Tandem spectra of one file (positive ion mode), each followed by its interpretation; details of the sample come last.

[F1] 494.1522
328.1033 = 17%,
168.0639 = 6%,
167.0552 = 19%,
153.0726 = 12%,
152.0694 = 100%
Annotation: Small ions: 152.0694 C8H10NO2+. Formula: undetermined. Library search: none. Eluted at 0.6 min.

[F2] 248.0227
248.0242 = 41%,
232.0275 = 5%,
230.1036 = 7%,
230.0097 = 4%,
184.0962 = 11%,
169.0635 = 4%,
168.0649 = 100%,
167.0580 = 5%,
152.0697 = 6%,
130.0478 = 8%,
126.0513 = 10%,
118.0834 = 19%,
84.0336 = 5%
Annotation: Tentative composition C8H10NO6S+. Eluted at 0.6 min.
Peak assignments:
  230.0097 C8H8NO5S+ (loss of H2O)
  168.0649 C8H10NO3+ (loss of SO3)
  152.0697 C8H10NO2+ (loss of O4S)

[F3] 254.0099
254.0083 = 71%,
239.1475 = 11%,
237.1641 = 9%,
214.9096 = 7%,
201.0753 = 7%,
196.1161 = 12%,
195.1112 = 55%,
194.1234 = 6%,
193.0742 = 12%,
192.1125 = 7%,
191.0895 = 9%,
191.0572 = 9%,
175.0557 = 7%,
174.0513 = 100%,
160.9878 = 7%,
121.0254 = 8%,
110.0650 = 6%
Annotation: [M+Na]+ of C8H9NO5S, probably Paracetamol sulfate, CC(=O)Nc1ccc(OS(=O)(=O)O)cc1. Likely class: Organic sulfuric acids and derivatives. This ion alone may not settle the call. Eluted at 0.6 min.
Peak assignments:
  254.0083 C8H9NNaO5S+ (precursor)
  174.0513 C8H9NNaO2+ (loss of SO3)
  121.0254 C5H6NaO2+ (loss of C3H3NO3S)

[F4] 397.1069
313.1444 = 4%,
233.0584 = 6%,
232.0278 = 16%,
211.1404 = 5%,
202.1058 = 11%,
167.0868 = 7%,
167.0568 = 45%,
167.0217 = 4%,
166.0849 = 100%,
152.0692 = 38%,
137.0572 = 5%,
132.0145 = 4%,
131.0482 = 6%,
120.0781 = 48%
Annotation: Tentative composition C17H21N2O7S+. Likely class: Carboxylic acids and derivatives. Eluted at 0.7 min.
Peak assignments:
  232.0278 C11H8N2O2S+•
  202.1058 C9H16NO4+ (loss of C8H5NO3S)
  167.0568 C8H9NO3+•
  166.0849 C9H12NO2+
  152.0692 C8H10NO2+
  131.0482 C9H7O+

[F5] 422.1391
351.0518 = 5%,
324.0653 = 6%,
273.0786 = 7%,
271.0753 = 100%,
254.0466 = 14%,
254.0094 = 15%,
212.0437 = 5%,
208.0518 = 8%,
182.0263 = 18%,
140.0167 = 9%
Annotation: Tentative composition C19H24N3O6S+. Eluted at 0.7 min.
Peak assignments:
  324.0653 C18H14NO3S+ (loss of CH10N2O3)
  271.0753 C14H13N3OS+•
  254.0466 C11H12NO4S+ (loss of C8H12N2O2)
  254.0094 C10H8NO5S+ (loss of C9H16N2O)
  212.0437 C11H6N3O2+
  208.0518 C9H10N3OS+
  182.0263 C8H8NO2S+

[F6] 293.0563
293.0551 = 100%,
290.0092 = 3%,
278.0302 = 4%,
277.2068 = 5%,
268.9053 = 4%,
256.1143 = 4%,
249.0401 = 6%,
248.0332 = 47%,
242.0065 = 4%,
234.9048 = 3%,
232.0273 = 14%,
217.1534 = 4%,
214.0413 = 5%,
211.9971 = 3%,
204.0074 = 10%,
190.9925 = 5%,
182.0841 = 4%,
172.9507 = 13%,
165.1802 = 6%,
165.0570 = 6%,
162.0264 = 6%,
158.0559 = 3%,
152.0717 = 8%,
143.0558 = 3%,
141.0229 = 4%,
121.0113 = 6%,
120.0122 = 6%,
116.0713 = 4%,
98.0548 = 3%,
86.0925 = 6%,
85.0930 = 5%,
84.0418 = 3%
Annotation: The ion is C11H14N2NaO4S+. This ion alone may not settle the call. Eluted at 0.7 min.

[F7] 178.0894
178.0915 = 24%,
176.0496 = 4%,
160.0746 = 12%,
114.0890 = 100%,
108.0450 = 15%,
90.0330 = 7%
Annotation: Tentative composition C7H16NO2S+. This spectrum alone may not be enough to confirm it. Much of the strong signal is not assigned to this ion. Eluted at 0.8 min.

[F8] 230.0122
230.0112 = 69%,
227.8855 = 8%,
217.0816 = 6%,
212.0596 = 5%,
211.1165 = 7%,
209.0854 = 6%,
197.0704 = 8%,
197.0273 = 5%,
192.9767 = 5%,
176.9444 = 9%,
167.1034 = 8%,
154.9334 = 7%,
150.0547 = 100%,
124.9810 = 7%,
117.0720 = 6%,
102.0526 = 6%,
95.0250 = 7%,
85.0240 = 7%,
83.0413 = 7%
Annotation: Tentative composition C8H8NO5S+. This scan alone may not settle the call. Eluted at 0.9 min.
Peak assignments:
  230.0112 C8H8NO5S+ (precursor)
  150.0547 C8H8NO2+ (loss of SO3)

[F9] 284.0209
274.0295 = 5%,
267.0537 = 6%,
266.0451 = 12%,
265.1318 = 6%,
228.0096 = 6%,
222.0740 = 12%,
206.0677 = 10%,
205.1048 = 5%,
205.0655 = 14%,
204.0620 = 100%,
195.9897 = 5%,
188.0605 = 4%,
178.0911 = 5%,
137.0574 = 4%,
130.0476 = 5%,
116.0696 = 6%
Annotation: Losses from the precursor: SO3 to 204.0620. Formula: undetermined. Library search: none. Eluted at 0.9 min.

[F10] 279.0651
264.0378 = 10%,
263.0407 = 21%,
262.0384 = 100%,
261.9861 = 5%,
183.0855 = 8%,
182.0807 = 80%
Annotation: Formula candidates: C11H17Cl2N2O2+ (score 0.11, explains 44%). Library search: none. Eluted at 0.9 min.

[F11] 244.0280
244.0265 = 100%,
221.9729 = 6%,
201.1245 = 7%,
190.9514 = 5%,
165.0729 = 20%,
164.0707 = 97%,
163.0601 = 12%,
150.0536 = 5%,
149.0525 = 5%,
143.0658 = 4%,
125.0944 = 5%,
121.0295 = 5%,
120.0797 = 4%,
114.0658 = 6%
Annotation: The ion is C9H10NO5S+. This scan alone may not settle the call. Eluted at 1.2 min.

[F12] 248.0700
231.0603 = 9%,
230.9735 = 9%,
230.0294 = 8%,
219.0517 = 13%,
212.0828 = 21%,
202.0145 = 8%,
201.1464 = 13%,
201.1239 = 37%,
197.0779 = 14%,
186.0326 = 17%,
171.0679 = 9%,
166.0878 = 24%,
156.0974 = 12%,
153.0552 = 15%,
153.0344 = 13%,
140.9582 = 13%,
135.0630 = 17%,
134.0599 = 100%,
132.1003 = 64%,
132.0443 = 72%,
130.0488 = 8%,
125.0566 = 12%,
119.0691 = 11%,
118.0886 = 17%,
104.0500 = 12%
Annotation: Small ions: 130.0488 C5H8NO3+, 119.0691 C5H11O3+. Formula: undetermined. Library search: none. Eluted at 1.3 min.

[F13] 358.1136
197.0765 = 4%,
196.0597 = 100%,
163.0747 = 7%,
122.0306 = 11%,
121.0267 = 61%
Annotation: Tentative composition C15H20NO9+. Eluted at 1.8 min.
Peak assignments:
  196.0597 C9H10NO4+ (loss of C6H10O5)
  163.0747 C10H11O2+ (loss of C5H9NO7)
  121.0267 C7H5O2+

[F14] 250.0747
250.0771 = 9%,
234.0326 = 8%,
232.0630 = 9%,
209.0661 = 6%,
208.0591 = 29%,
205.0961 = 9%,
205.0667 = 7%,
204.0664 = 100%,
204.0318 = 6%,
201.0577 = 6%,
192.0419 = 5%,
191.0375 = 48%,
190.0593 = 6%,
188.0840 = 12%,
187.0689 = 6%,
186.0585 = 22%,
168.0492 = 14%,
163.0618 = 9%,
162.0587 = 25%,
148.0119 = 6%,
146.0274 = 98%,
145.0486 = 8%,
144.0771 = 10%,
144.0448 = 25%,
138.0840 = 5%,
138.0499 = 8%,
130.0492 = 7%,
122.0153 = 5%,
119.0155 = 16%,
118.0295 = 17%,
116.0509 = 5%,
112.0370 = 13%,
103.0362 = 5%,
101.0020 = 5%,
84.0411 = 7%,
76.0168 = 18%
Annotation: Tentative composition C9H16NO5S+. This spectrum alone may not be enough to confirm it. Eluted at 1.9 min.

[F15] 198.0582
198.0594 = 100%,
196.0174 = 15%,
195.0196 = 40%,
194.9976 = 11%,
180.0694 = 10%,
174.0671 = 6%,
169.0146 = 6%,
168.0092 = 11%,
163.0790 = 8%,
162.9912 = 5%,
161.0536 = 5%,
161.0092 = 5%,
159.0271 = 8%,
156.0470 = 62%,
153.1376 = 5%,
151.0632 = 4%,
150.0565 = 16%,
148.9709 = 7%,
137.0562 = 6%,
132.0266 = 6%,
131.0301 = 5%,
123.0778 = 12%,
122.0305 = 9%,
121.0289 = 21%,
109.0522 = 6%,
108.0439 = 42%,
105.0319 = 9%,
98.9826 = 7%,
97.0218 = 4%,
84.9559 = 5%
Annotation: Losses from the precursor: C2H2O to 156.0470. Small ions: 108.0439 C6H6NO+. Formula: undetermined. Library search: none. Eluted at 2.0 min.

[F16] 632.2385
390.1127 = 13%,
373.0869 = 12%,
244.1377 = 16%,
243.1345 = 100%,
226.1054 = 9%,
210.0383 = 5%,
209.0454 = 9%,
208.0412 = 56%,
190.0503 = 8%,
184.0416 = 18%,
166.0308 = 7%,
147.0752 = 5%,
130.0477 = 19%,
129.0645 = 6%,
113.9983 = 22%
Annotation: Small ions: 147.0752 C5H11N2O3+, 129.0645 C5H9N2O2+. Formula: undetermined. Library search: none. Eluted at 2.3 min.

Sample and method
Sample origin: Homo sapiens
Mass spectrometer: maXis
Study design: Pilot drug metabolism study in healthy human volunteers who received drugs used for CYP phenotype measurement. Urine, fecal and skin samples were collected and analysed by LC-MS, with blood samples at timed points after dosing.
Material: urine
Clinical group: healthy
Study: DrugMetabolism
Tags: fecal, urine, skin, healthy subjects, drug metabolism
